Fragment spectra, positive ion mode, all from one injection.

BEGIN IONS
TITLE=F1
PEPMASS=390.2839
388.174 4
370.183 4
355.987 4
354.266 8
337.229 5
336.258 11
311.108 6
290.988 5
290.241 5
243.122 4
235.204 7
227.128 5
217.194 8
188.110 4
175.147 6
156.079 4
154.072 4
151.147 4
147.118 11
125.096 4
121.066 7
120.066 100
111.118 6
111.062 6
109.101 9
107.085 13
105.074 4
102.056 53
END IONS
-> C20H40NO6+; most likely C20H39NO6 as [M+H]+. No structure assigned. (p = 0.81). Elutes at 4.0 min.
Peaks: 102.056 C4H8NO2+; 107.085 C8H11+; 109.101 C8H13+; 111.118 C8H15+; 120.066 C4H10NO3+; 121.066 C8H9O+; 125.096 C8H13O+; 147.118 C11H15+; 154.072 C4H12NO5+; 175.147 C13H19+; 354.266 C20H36NO4+ loss of 2 H2O

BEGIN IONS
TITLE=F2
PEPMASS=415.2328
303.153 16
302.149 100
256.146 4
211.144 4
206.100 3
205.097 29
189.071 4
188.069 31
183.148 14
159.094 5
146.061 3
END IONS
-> Tentatively CCC(C)C(N)C(=O)N1CCCC1C(=O)NC(Cc1c[nH]c2ccccc12)C(=O)O or a related isomer (C22H30N4O4, [M+H]+). (p = 0.52). Elutes at 3.3 min.
Ranked candidates for C22H30N4O4 [M+H]+: CCC(C)C(N)C(=O)N1CCCC1C(=O)NC(Cc1c[nH]c2ccccc12)C(=O)O, p=24%; CC(C)CC(N)C(=O)N1CCCC1C(=O)NC(Cc1c[nH]c2ccccc12)C(=O)O, p=16%; none of these, p=60%
Peaks: 183.148 C10H19N2O+; 205.097 C11H13N2O2+; 256.146 C15H18N3O+; 302.149 C16H20N3O3+

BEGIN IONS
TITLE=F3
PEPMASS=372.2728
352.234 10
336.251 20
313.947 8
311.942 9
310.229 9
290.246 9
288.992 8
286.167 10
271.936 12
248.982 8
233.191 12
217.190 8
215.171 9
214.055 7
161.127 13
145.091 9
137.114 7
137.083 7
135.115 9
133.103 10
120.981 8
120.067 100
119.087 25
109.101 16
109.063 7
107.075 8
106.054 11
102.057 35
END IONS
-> Best ion formula, uncertain: C20H38NO5+. (p = 0.59). Elutes at 4.1 min.
Peaks: 109.101 C8H13+; 119.087 C9H11+; 120.067 C4H10NO3+; 137.083 C5H13O4+; 286.167 C14H24NO5+ loss of C6H14; 336.251 C20H34NO3+ loss of 2 H2O

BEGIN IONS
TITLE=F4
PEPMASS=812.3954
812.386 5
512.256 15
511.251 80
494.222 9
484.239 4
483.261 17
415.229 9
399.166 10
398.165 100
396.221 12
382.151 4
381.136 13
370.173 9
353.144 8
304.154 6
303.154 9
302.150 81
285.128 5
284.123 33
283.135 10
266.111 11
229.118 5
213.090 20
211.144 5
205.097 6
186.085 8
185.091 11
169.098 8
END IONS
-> C38H54N9O11+; most likely C38H53N9O11 as [M+H]+. No structure assigned. (p = 0.76). Elutes at 3.5 min.
Peaks: 169.098 C8H13N2O2+; 205.097 C11H13N2O2+

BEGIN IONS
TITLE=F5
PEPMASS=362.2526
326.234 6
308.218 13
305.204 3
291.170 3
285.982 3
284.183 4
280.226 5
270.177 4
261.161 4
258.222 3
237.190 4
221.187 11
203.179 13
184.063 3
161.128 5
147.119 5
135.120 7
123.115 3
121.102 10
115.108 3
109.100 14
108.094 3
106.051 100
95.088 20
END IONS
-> Best ion formula, uncertain: C18H36NO6+. A better scan would help confirm this. (p = 0.89). Elutes at 3.9 min.
Ranked candidates for C18H35NO6 [M+H]+: Broussonetine F, O=C(CCCCO)CCCCCCCC(O)C1NC(CO)C(O)C1O, p=11%; Broussonetine E, O=C(CCCO)CCCCCCCCC(O)C1NC(CO)C(O)C1O, p=3%; none of these, p=86%
Peaks: 106.051 C3H8NO3+; 109.100 C8H13+; 121.102 C9H13+; 147.119 C11H15+; 203.179 C15H23+; 280.226 C17H30NO2+ loss of CH6O4; 326.234 C18H32NO4+ loss of 2 H2O

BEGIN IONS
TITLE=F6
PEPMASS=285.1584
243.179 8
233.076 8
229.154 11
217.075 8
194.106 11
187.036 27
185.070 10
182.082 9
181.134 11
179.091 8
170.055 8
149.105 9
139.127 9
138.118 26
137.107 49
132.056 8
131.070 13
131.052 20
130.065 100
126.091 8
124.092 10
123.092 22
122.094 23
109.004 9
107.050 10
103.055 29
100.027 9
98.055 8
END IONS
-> C17H21N2O2+; most likely C17H20N2O2 as [M+H]+. No structure assigned. A better scan would help confirm this. (p = 0.81). Elutes at 3.1 min.
Ranked candidates for C17H20N2O2 [M+H]+: tropicamide, CCN(Cc1ccncc1)C(=O)C(CO)c1ccccc1, p=13%; none of these, p=87%
Peaks: 103.055 C8H7+; 107.050 C7H7O+; 109.004 C4HN2O2+; 123.092 C7H11N2+; 126.091 C7H12NO+; 130.065 C9H8N+; 137.107 C8H13N2+; 181.134 C10H17N2O+

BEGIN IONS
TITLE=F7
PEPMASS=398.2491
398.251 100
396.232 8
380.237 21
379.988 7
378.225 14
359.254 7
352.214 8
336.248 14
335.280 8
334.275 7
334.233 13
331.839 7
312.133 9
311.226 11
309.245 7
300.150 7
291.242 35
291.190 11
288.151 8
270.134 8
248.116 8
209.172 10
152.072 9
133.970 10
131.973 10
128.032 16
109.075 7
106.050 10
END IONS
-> Best ion formula, uncertain: C19H37NNaO6+. Another ion of the same compound would help confirm this. Elutes at 4.0 min.

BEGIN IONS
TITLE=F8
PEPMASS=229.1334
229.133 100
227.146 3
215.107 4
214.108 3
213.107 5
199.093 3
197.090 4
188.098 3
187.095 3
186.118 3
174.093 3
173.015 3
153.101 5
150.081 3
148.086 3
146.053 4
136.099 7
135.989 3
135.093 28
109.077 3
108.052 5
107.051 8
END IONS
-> C14H17N2O+; most likely C14H16N2O as [M+H]+. No structure assigned. Elutes at 3.5 min.

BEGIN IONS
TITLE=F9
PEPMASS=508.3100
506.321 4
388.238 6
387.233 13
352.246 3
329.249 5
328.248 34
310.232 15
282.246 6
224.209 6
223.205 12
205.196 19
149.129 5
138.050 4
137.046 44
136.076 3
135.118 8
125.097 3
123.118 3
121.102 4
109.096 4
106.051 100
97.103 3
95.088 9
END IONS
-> Best ion formula, uncertain: C24H46NO10+. A better scan would help confirm this. (p = 0.82). Elutes at 4.1 min.
Ranked candidates for C24H45NO10 [M+H]+: Broussonetine A, O=C(CCCO)CCCCCCCCCC1NC(CO)C(O)C1OC1OC(CO)C(O)C(O)C1O, p=14%; Broussonetine B, O=C(CCCCO)CCCCCCCCC1NC(CO)C(O)C1OC1OC(CO)C(O)C(O)C1O, p=13%; O=C(O)CC(CCCCCCCCCC1CCC(O)C(CO)N1)OC1OC(CO)C(O)C(O)C1O, p=3%; none of these, p=70%
Peaks: 106.051 C3H8NO3+; 121.102 C9H13+; 135.118 C10H15+; 137.046 C4H9O5+; 205.196 C15H25+; 223.205 C15H27O+; 282.246 C17H32NO2+; 328.248 C18H34NO4+

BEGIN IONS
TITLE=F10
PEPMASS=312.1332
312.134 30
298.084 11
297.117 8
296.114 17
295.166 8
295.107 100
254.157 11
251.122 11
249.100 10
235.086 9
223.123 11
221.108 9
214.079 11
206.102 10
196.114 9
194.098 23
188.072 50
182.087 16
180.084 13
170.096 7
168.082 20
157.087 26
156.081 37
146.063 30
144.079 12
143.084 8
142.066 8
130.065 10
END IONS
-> Best ion formula, uncertain: C17H18N3O3+. (p = 0.68). Elutes at 3.7 min.
Peaks: 130.065 C9H8N+; 142.066 C10H8N+; 156.081 C11H10N+; 157.087 C8H13O3+; 168.082 C12H10N+; 170.096 C12H12N+; 188.072 C11H10NO2+; 194.098 C14H12N+; 196.114 C14H14N+; 221.108 C15H13N2+ loss of C2H5NO3; 223.123 C15H15N2+ loss of C2H3NO3; 235.086 C15H11N2O+ loss of C2H7NO2; 295.107 C17H15N2O3+ loss of NH3; 312.134 C17H18N3O3+ precursor

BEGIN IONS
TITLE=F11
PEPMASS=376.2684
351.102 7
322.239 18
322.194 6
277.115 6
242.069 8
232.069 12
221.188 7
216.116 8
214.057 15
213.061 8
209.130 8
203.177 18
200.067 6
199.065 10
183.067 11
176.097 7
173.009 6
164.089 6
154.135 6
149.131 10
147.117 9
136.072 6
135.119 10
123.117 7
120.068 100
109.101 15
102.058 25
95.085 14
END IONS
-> The ion is C19H38NO6+. A better scan would help confirm this. Much of the strong signal is not assigned to this ion. Elutes at 3.8 min.

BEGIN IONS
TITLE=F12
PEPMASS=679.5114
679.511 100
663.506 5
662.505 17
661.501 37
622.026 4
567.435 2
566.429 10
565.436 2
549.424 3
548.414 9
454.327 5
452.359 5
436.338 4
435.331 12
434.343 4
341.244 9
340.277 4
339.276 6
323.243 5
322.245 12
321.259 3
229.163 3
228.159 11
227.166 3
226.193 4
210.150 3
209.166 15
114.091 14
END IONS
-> Best ion formula, uncertain: C36H67N6O6+. (p = 0.81). Elutes at 3.5 min.
Peaks: 114.091 C6H12NO+; 209.166 C12H21N2O+; 210.150 C12H20NO2+; 226.193 C12H24N3O+; 227.166 C13H23O3+; 228.159 C12H22NO3+; 322.245 C13H32N5O4+; 339.276 C18H35N4O2+; 340.277 C22H34N3+; 436.338 C21H46N3O6+; 452.359 C24H46N5O3+; 454.327 C24H44N3O5+; 548.414 C30H54N5O4+; 549.424 C32H57N2O5+; 565.436 C31H57N4O5+; 661.501 C36H65N6O5+ loss of H2O; 679.511 C36H67N6O6+ precursor

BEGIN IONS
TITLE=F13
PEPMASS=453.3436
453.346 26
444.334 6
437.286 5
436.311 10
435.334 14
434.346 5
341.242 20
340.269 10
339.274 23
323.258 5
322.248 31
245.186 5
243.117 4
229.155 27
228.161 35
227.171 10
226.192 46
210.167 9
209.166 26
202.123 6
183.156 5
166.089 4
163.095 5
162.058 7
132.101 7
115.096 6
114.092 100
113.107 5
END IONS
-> Tentatively O=C1CCCCCNC(=O)CCCCCNC(=O)CCCCCNC(=O)CCCCCN1 (C24H44N4O4, [M+H]+). A better scan would help confirm this. (p = 0.50). Elutes at 3.6 min.
Ranked candidates for C24H44N4O4 [M+H]+: O=C1CCCCCNC(=O)CCCCCNC(=O)CCCCCNC(=O)CCCCCN1, p=50%; none of these, p=50%
Peaks: 113.107 C6H13N2+; 114.092 C6H12NO+; 202.123 C13H16NO+; 209.166 C12H21N2O+; 226.192 C12H24N3O+; 228.161 C12H22NO3+; 229.155 C11H21N2O3+; 243.117 C19H15+; 245.186 C12H25N2O3+; 322.248 C18H32N3O2+; 323.258 C20H35O3+; 339.274 C18H35N4O2+; 341.242 C18H33N2O4+; 435.334 C24H43N4O3+ loss of H2O; 453.346 C24H45N4O4+ precursor

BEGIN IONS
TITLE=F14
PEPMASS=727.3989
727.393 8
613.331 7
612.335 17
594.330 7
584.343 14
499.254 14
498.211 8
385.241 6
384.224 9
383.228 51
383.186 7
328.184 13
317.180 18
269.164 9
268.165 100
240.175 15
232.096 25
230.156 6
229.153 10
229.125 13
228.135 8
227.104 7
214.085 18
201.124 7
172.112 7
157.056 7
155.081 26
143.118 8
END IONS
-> No formula scored well. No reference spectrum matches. Elutes at 3.4 min.

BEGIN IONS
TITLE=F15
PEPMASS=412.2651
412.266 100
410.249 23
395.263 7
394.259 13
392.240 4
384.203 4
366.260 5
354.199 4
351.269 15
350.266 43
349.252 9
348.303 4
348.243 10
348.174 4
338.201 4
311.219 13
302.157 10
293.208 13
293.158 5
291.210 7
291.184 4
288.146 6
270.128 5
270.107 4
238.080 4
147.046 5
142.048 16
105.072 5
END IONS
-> C20H39NNaO6+; most likely C20H39NO6 as [M+Na]+. No structure assigned. Another ion of the same compound would help confirm this. (p = 0.72). Elutes at 4.1 min.
Peaks: 142.048 C4H9NNaO3+; 147.046 C9H7O2+; 293.208 C16H30NaO3+; 302.157 C12H25NNaO6+; 311.219 C16H32NaO4+; 350.266 C19H37NNaO3+ loss of CH2O3; 366.260 C19H37NNaO4+ loss of CH2O2; 394.259 C20H37NNaO5+ loss of H2O; 412.266 C20H39NNaO6+ precursor

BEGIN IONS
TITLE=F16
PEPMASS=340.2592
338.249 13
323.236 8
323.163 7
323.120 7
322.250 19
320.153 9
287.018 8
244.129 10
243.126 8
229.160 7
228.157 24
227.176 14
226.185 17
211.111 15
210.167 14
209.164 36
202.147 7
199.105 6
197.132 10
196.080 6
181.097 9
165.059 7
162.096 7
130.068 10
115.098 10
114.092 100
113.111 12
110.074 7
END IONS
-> Best ion formula, uncertain: C18H34N3O3+. (p = 0.83). Elutes at 3.5 min.
Ranked candidates for C18H33N3O3 [M+H]+: O=C1CCCCCNC(=O)CCCCCNC(=O)CCCCCN1, p=19%; none of these, p=81%
Peaks: 114.092 C6H12NO+; 181.097 C9H13N2O2+; 197.132 C15H17+; 209.164 C12H21N2O+; 227.176 C12H23N2O2+; 322.250 C18H32N3O2+ loss of H2O; 323.236 C18H31N2O3+ loss of NH3

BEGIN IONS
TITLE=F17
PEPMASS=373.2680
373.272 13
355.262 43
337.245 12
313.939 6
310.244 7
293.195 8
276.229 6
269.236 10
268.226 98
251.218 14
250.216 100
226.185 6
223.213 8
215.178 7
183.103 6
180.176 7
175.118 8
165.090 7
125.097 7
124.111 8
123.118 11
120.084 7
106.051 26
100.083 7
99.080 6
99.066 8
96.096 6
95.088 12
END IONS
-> Best ion formula, uncertain: C19H37N2O5+. A better scan would help confirm this. (p = 0.69). Elutes at 3.6 min.
Ranked candidates for C19H36N2O5 [M+H]+: Lipoxamycin, CC(C)CCCC(=O)CCCCCCC(=O)CCN(O)C(=O)C(N)CO, p=24%; CCCCCCCCCCCCCC(=O)NCC(=O)NC(CO)C(=O)O, p=9%; 2-amino-N-(3,10-dioxohexadecyl)-N,3-dihydroxypropanamide, CCCCCCC(=O)CCCCCCC(=O)CCN(O)C(=O)C(N)CO, p=3%; none of these, p=64%
Peaks: 99.080 C6H11O+; 106.051 C3H8NO3+; 123.118 C9H15+; 124.111 C8H14N+; 125.097 C8H13O+; 180.176 C12H22N+; 183.103 C10H15O3+; 215.178 C11H23N2O2+; 250.216 C16H28NO+; 268.226 C16H30NO2+; 355.262 C19H35N2O4+ loss of H2O; 373.272 C19H37N2O5+ precursor

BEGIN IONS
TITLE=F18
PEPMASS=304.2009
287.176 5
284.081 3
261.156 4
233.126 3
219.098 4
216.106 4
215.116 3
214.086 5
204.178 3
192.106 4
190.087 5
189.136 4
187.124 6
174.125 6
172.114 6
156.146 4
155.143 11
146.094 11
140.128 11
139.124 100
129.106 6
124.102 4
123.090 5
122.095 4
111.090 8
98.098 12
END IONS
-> C17H26N3O2+; most likely C17H25N3O2 as [M+H]+. No structure assigned. (p = 0.80). Elutes at 3.3 min.
Peaks: 98.098 C6H12N+; 122.095 C8H12N+; 139.124 C8H15N2+; 146.094 C5H12N3O2+; 155.143 C10H19O+; 172.114 C12H14N+; 174.125 C7H16N3O2+; 187.124 C12H15N2+; 190.087 C11H12NO2+; 287.176 C17H23N2O2+ loss of NH3

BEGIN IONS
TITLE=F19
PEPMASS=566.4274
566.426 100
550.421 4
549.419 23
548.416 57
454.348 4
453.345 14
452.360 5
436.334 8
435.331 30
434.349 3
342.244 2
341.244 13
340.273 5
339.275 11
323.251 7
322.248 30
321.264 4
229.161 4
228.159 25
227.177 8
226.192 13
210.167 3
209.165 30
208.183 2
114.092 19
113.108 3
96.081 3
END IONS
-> C30H56N5O5+; most likely C30H55N5O5 as [M+H]+. No structure assigned. (p = 0.84). Elutes at 3.3 min.
Ranked candidates for C30H55N5O5 [M+H]+: O=C1CCCCCNC(=O)CCCCCNC(=O)CCCCCNC(=O)CCCCCNC(=O)CCCCCN1, p=45%; none of these, p=55%
Peaks: 96.081 C6H10N+; 113.108 C6H13N2+; 114.092 C6H12NO+; 209.165 C12H21N2O+; 226.192 C12H24N3O+; 227.177 C12H23N2O2+; 339.275 C18H35N4O2+; 340.273 C17H34N5O2+; 341.244 C18H33N2O4+; 434.349 C24H44N5O2+; 435.331 C24H43N4O3+; 452.360 C24H46N5O3+; 453.345 C24H45N4O4+; 548.416 C30H54N5O4+ loss of H2O; 566.426 C30H56N5O5+ precursor

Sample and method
Organism or sample type: Bacillus subtilis
Instrument: maXis
Strain: EA-CB0015
Genotype: morphotype T
Dataset: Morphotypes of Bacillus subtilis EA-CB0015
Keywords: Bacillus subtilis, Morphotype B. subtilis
